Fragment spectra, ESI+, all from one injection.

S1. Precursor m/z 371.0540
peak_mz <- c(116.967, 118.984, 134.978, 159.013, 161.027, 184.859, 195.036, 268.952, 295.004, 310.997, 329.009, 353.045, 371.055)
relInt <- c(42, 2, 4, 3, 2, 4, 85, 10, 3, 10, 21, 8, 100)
Likely metal adduct ion. Confidence 0.78. Retention 8.5 min.

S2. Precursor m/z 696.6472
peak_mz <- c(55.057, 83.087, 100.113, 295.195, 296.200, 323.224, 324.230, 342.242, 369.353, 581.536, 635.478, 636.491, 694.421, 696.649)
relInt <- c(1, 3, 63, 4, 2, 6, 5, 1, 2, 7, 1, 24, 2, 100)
Best ion formula, uncertain: C43H86NO5+. Confidence 0.64. Retention 8.5 min.
Peak formulas, by exact mass: 100.113 = C6H14N+ | 323.224 = C19H31O4+ | 696.649 = precursor
Possible structures for C43H85NO5 [M+H]+ (probability): CC(C)CCC(COC(=O)CCCCCCCC(CCCCCCCC(=O)OCC(CCC(C)C)C(C)C)OCCCCN(C)C)C(C)C (0.12) | CCCCCCCCCCCCCCCCCC(=O)OCC(COCCN(CC)CC)OC(=O)CCCCCCCCCCCCCCC (in silico) (0.04) | other (0.84)

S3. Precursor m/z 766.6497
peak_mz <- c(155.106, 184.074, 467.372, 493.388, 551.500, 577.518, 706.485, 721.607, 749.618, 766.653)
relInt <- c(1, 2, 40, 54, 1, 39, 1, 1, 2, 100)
Best ion formula, uncertain: C46H88NO7+. Retention 8.5 min.
Peak formulas, by exact mass: 467.372 = C28H51O5+ | 493.388 = C30H53O5+ | 577.518 = C37H69O4+ | 766.653 = precursor

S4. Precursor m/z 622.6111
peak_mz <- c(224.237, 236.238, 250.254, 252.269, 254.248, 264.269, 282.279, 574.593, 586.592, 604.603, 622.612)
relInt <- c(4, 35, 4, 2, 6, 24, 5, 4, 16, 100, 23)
Tentatively the lipid Cer 40:1;O2 (C40H79NO3, [M+H]+). Confidence 0.56. Retention 8.6 min.
Peak formulas, by exact mass: 236.238 = C16H30N+ | 254.248 = C16H32NO+ | 264.269 = C18H34N+ | 282.279 = C18H36NO+ | 586.592 = C40H76NO+ loss of 2 H2O | 604.603 = C40H78NO2+ loss of H2O | 622.612 = precursor

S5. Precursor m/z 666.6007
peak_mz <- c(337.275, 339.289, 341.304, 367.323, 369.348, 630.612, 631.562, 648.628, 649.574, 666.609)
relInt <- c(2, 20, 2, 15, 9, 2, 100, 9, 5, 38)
Best ion formula, uncertain: C41H80NO5+. This scan alone may not settle the call. Retention 8.6 min.

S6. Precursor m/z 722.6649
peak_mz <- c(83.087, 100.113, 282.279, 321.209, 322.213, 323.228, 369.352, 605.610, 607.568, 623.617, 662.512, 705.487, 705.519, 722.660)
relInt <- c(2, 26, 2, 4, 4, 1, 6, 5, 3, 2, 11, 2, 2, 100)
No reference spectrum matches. Formula: undetermined. Fragments with one fitting formula: 100.113 C6H14N+, 83.087 C6H11+. Retention 8.6 min.

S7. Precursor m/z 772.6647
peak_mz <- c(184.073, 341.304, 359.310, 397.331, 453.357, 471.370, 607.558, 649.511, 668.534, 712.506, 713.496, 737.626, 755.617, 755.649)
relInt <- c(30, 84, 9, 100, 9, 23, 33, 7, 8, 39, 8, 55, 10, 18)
The ion is C45H90NO8+. Likely class: Glycerolipids. This scan alone may not settle the call. Confidence 0.91. Retention 8.7 min.
Peak formulas, by exact mass: 184.073 = C9H12O4+• | 341.304 = C21H41O3+ | 397.331 = C24H45O4+ | 471.370 = C27H51O6+

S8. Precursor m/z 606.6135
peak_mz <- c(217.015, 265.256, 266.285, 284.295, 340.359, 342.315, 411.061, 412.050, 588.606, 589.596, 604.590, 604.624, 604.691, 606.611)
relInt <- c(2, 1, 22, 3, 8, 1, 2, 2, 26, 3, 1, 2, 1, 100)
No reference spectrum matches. Formula candidates: C40H80NO2+ (score 0.88, explains 57%). Under C40H80NO2+: main product ions: 589.596 C40H77O2+, 588.606 C40H78NO+, 340.359 C22H46NO+, 284.295 C18H38NO+, 266.285 C18H36N+. Precursor loses H2O to 588.606. Retention 8.7 min.

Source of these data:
Organism or sample type: Homo sapiens
Clinical group: bipolar disorder (type I)
Method: positive mode QTOF
Material: fasted plasma
Project: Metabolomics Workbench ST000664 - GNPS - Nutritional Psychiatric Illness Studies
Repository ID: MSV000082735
